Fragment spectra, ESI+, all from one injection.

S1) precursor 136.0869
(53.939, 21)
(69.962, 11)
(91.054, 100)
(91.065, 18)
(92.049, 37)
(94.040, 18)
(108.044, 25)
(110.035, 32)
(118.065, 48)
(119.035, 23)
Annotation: C7H10N3+; most likely C7H9N3 as [M+H]+. No structure assigned. It comes off at 63 s.

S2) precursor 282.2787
(55.054, 13) C4H7+
(56.050, 13) C3H6N+
(67.054, 10) C5H7+
(69.070, 11) C5H9+
(81.070, 8) C6H9+
(82.065, 6) C5H8N+
(83.085, 8) C6H11+
(91.066, 14)
(95.085, 13) C7H11+
(134.096, 6)
(216.025, 5)
(252.269, 6) C17H34N+ (loss of CH2O)
(264.268, 7) C18H34N+ (loss of H2O)
(282.279, 100) precursor
Annotation: Composition C18H36NO+; not identified further. It comes off at 403 s.

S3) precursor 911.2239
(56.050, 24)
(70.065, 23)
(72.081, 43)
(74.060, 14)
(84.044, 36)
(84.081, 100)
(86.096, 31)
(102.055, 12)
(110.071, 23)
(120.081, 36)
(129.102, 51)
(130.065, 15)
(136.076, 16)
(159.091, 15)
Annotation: By mass alone: 159.091 C10H11N2+, 136.076 C8H10NO+, 130.065 C9H8N+, 129.102 C6H13N2O+, 120.081 C8H10N+, 110.071 C5H8N3+, 102.055 C4H8NO2+, 86.096 C5H12N+, 84.081 C5H10N+, 84.044 C4H6NO+, 74.060 C3H8NO+, 72.081 C4H10N+, 70.065 C4H8N+, 56.050 C3H6N+. Possible markers: 136.076 (tyrosine immonium), 120.081 (phenylalanine immonium), 110.071 (histidine immonium). It comes off at 268 s.

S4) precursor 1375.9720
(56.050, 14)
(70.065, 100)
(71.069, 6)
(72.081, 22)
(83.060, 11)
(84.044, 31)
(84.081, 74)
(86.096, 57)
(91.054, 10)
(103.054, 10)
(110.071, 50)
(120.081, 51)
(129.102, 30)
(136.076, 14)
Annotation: By mass alone: 136.076 C8H10NO+, 129.102 C6H13N2O+, 120.081 C8H10N+, 110.071 C5H8N3+, 103.054 C8H7+, 91.054 C7H7+, 86.096 C5H12N+, 84.081 C5H10N+, 84.044 C4H6NO+, 83.060 C4H7N2+, 72.081 C4H10N+, 70.065 C4H8N+, 56.050 C3H6N+. Possible markers: 120.081 (phenylalanine immonium), 110.071 (histidine immonium), 86.096 (leucine or isoleucine immonium). It comes off at 297 s.

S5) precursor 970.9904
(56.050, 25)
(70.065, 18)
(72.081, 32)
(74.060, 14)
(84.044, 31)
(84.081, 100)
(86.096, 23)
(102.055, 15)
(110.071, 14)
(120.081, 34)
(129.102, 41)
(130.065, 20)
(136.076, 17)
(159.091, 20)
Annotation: By mass alone: 159.091 C10H11N2+, 136.076 C8H10NO+, 130.065 C9H8N+, 129.102 C6H13N2O+, 120.081 C8H10N+, 110.071 C5H8N3+, 102.055 C4H8NO2+, 86.096 C5H12N+, 84.081 C5H10N+, 84.044 C4H6NO+, 74.060 C3H8NO+, 72.081 C4H10N+, 70.065 C4H8N+, 56.050 C3H6N+. Possible markers: 159.091 (tryptophan immonium), 136.076 (tyrosine immonium), 130.065 (indole methylene). It comes off at 268 s.

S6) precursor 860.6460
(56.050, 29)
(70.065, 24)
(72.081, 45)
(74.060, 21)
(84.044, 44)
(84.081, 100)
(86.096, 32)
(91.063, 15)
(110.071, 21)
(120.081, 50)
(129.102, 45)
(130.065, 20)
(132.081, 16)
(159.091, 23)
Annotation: By mass alone: 159.091 C10H11N2+, 132.081 C9H10N+, 130.065 C9H8N+, 129.102 C6H13N2O+, 120.081 C8H10N+, 110.071 C5H8N3+, 86.096 C5H12N+, 84.081 C5H10N+, 84.044 C4H6NO+, 74.060 C3H8NO+, 72.081 C4H10N+, 70.065 C4H8N+, 56.050 C3H6N+. Possible markers: 159.091 (tryptophan immonium), 130.065 (indole methylene), 120.081 (phenylalanine immonium). It comes off at 267 s.

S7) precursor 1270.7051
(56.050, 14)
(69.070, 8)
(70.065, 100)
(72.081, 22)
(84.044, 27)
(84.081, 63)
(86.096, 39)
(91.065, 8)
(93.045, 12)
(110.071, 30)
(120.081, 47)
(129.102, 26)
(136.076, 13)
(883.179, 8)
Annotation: By mass alone: 136.076 C8H10NO+, 129.102 C6H13N2O+, 120.081 C8H10N+, 110.071 C5H8N3+, 93.045 C5H5N2+, 86.096 C5H12N+, 84.081 C5H10N+, 84.044 C4H6NO+, 72.081 C4H10N+, 70.065 C4H8N+, 69.070 C5H9+, 56.050 C3H6N+. Possible markers: 120.081 (phenylalanine immonium), 110.071 (histidine immonium), 86.096 (leucine or isoleucine immonium). It comes off at 295 s.

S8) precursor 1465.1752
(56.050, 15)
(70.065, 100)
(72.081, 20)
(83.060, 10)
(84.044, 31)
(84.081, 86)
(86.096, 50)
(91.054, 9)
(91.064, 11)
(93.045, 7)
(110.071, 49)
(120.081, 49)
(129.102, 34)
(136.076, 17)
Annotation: By mass alone: 136.076 C8H10NO+, 129.102 C6H13N2O+, 120.081 C8H10N+, 110.071 C5H8N3+, 93.045 C5H5N2+, 91.054 C7H7+, 86.096 C5H12N+, 84.081 C5H10N+, 84.044 C4H6NO+, 83.060 C4H7N2+, 72.081 C4H10N+, 70.065 C4H8N+, 56.050 C3H6N+. Possible markers: 136.076 (tyrosine immonium), 120.081 (phenylalanine immonium), 110.071 (histidine immonium). It comes off at 294 s.

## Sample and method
Organism or sample type: Mus musculus
MS platform: Q Exactive
Preparation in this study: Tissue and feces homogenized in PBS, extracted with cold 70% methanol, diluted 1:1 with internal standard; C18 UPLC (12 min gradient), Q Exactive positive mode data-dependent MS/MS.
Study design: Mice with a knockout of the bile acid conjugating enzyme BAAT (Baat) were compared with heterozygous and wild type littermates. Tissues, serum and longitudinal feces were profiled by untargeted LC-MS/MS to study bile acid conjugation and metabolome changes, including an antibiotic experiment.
Genotype: wild type
Material: jejunum
Extract: 70% methanol
Project: BAAT knockout mouse metabolome
